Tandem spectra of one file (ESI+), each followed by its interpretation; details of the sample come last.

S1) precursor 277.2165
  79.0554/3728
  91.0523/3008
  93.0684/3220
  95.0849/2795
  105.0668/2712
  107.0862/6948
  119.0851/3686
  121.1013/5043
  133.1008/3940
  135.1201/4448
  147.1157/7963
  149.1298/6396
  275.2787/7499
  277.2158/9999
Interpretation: Composition C18H29O2+; not identified further. RT = 233 s

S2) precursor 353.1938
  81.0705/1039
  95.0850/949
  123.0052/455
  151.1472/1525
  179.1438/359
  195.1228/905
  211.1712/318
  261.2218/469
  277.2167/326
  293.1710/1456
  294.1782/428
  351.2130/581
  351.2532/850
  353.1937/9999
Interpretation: Ion formula probably C17H30NaO6+. (p = 0.82). RT = 245 s.
Peak assignments: m/z 81.0705 C6H9+; m/z 95.0850 C7H11+; m/z 123.0052 C4H4NaO3+; m/z 151.1472 C11H19+; m/z 195.1228 C8H19O5+; m/z 293.1710 C15H26NaO4+ (C2H4O2 lost); m/z 353.1937 C17H30NaO6+ (precursor)

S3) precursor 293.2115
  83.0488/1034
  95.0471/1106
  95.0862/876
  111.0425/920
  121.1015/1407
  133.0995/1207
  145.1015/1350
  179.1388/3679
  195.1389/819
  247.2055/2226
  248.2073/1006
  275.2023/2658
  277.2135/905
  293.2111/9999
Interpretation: Ion formula probably C18H29O3+. RT = 244 s

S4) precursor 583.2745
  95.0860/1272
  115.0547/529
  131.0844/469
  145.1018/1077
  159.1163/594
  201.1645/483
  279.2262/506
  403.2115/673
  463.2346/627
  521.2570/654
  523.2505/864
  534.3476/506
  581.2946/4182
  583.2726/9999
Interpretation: Ion formula probably C29H43O12+. This scan alone may not settle the call. RT = 226 s

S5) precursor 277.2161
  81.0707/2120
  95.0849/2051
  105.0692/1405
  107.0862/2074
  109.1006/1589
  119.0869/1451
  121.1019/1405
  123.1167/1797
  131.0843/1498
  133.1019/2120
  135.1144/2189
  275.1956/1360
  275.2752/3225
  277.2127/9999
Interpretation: Low-mass fragments fit 123.1167 C9H15+, 109.1006 C8H13+, 105.0692 C8H9+, 95.0849 C7H11+. No confident formula. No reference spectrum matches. RT = 238 s

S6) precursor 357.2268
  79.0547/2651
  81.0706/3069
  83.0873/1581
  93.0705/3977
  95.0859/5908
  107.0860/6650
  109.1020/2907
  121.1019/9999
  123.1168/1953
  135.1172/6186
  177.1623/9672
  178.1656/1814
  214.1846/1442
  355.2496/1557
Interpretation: Composition C19H33O6+; not identified further. This scan alone may not settle the call. RT = 235 s

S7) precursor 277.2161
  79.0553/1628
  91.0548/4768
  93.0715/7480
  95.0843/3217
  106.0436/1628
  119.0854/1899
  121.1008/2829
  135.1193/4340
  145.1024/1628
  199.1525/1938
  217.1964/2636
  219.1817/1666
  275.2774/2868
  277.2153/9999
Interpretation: Composition C18H29O2+; not identified further. Much of the strong signal is not assigned to this ion. RT = 234 s

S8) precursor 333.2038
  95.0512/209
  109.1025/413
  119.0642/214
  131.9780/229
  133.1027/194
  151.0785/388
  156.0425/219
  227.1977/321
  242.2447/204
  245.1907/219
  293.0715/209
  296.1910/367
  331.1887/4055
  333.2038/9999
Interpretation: Ion formula probably C18H30NaO4+. RT = 237 s

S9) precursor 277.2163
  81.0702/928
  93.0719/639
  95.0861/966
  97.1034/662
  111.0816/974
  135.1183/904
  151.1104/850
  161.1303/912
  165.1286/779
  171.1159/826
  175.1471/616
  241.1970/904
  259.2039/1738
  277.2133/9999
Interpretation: Low-mass fragments fit 81.0702 C6H9+. No confident formula. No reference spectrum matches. RT = 223 s

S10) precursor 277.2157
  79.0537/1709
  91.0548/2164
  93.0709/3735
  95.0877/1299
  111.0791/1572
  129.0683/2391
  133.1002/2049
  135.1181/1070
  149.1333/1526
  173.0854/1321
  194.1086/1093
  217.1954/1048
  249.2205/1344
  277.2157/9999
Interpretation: Composition C18H29O2+; not identified further. RT = 225 s

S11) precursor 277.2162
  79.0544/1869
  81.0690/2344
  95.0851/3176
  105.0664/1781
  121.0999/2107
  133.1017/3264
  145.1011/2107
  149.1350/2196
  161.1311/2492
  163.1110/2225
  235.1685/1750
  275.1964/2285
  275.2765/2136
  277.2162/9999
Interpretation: Composition C18H29O2+; not identified further. RT = 237 s

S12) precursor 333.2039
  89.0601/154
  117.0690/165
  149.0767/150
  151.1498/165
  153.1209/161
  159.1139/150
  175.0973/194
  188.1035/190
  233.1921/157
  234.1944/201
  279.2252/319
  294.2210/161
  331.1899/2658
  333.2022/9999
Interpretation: Ion formula probably C18H30NaO4+. RT = 238 s

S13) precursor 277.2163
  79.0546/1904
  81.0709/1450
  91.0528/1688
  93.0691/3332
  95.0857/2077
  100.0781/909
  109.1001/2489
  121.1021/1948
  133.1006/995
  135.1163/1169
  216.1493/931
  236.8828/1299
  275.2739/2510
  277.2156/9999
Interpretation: Composition C18H29O2+; not identified further. RT = 234 s

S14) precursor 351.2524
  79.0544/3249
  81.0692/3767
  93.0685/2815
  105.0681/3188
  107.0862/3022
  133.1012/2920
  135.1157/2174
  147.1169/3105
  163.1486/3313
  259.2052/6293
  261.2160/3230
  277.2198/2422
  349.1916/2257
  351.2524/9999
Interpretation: Composition C21H35O4+; not identified further. RT = 239 s

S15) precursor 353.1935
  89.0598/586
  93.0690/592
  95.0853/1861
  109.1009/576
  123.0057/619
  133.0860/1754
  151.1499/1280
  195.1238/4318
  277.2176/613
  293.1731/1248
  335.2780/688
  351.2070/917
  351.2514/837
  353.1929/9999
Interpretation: Ion formula probably C17H30NaO6+. RT = 246 s

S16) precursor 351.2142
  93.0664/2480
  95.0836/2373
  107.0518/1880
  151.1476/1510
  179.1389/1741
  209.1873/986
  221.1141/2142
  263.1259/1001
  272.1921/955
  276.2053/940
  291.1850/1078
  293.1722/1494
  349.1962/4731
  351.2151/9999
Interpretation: Ion formula probably C18H32NaO5+. The call may need more than this one scan. RT = 243 s

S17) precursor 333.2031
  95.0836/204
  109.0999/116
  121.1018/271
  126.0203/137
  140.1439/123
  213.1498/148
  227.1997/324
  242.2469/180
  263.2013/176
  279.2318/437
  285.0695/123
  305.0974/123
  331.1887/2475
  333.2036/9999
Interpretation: Ion formula probably C18H30NaO4+. RT = 239 s

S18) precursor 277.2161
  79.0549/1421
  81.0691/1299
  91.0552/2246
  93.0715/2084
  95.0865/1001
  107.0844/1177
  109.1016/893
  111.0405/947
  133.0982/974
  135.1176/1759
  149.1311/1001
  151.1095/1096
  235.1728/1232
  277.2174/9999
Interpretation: Low-mass fragments fit 109.1016 C8H13+, 81.0691 C6H9+. No confident formula. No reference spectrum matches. RT = 224 s

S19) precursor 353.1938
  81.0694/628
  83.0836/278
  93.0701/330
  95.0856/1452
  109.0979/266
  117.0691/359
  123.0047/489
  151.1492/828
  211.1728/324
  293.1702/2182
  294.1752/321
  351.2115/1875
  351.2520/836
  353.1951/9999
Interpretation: Low-mass fragments fit 117.0691 C9H9+, 95.0856 C7H11+, 93.0701 C7H9+, 81.0694 C6H9+. No confident formula. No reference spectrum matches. RT = 244 s

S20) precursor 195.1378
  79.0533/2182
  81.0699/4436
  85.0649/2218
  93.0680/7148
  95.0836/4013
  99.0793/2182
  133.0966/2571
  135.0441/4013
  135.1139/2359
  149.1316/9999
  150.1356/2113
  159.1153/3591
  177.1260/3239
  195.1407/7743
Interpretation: Neutral losses: H2O to 177.1260, 2 H2O to 159.1153, CH2O2 to 149.1316. Low-mass fragments fit 149.1316 C11H17+, 85.0649 C5H9O+, 81.0699 C6H9+, 79.0533 C6H7+. No confident formula. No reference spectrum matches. RT = 223 s

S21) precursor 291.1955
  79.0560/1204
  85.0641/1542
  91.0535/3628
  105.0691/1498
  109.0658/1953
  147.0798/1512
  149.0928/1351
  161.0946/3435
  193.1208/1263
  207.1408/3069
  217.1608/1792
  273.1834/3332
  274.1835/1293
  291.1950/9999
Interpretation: Composition C18H27O3+; not identified further. RT = 230 s

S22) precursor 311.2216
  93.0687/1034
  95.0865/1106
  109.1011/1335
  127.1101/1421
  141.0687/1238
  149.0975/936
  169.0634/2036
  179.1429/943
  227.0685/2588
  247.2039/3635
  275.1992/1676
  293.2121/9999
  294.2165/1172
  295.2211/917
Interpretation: Likely formula C18H30O4 ([M+H]+, ion C18H31O4+). RT = 244 s

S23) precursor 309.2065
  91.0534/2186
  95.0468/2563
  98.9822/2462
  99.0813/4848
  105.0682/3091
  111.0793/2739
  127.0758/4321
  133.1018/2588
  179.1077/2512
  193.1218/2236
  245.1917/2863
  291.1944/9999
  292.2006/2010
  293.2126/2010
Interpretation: Composition C18H29O4+; not identified further. RT = 232 s

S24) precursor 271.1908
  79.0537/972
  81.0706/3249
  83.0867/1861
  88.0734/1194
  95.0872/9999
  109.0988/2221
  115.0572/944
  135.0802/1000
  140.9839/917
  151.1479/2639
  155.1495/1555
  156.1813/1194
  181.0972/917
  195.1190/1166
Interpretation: Ion formula probably C15H27O4+. Much of the strong signal is not assigned to this ion. RT = 233 s

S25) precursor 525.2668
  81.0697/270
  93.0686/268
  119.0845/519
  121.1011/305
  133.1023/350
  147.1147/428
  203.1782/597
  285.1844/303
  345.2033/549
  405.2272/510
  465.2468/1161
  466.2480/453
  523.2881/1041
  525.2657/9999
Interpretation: Neutral losses: C6H12O6 to 345.2033. Low-mass fragments fit 121.1011 C9H13+, 81.0697 C6H9+. No confident formula. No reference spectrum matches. RT = 240 s

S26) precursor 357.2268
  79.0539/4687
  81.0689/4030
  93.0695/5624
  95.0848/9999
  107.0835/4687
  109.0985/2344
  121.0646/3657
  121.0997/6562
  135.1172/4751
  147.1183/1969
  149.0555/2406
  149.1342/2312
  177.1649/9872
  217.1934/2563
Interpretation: Composition C19H33O6+; not identified further. This scan alone may not settle the call. RT = 236 s

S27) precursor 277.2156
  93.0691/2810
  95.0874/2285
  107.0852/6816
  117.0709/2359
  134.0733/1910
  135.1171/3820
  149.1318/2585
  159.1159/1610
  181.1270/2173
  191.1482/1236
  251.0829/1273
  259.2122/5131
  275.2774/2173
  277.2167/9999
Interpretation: Composition C18H29O2+; not identified further. RT = 239 s

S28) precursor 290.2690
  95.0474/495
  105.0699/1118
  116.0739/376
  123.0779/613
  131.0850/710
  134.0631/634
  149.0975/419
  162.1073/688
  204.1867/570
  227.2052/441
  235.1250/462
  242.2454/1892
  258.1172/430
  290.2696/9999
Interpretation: Composition C16H36NO3+; not identified further. This scan alone may not settle the call. RT = 236 s

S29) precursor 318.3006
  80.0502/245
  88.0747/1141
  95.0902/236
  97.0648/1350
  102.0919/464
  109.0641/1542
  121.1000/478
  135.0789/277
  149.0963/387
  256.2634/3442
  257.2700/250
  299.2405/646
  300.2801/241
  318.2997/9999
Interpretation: Ion formula probably C18H40NO3+. (p = 0.86). RT = 227 s.
Peak assignments: m/z 80.0502 C5H6N+; m/z 88.0747 C4H10NO+; m/z 97.0648 C6H9O+; m/z 102.0919 C5H12NO+; m/z 109.0641 C7H9O+; m/z 121.1000 C9H13+; m/z 256.2634 C16H34NO+ (C2H6O2 lost); m/z 318.2997 C18H40NO3+ (precursor)

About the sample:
Organism or sample type: Homo sapiens
Mass spectrometer: maXis
Preparation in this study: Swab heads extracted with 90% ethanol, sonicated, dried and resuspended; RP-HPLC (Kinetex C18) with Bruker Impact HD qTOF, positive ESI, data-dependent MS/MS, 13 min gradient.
Method: RP C18 LC-MS/MS positive, maXis qTOF
Extract: 90% ethanol
Material: feces (swab extract)
Data set: AMG 500 antibiotics 09222016
